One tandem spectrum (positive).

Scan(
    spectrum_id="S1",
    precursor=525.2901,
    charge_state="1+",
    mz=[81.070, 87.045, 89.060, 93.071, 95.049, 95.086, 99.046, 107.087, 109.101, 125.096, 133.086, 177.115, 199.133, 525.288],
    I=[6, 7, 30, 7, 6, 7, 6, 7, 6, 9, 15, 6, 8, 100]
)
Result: Tentative composition C24H45O12+. It comes off at 248 s.
Annotated peaks: 81.070 C6H9+; 87.045 C4H7O2+; 89.060 C4H9O2+; 95.049 C6H7O+; 95.086 C7H11+; 109.101 C8H13+; 125.096 C8H13O+; 199.133 C11H19O3+; 525.288 C24H45O12+ (precursor)

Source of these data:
Species: Homo sapiens
MS platform: Q Exactive
Preparation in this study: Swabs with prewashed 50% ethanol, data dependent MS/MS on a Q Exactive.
Material: skin or object surface swab
Extract: 50% ethanol swab
Project: MS Group 4 Person 4.1 through 4.4
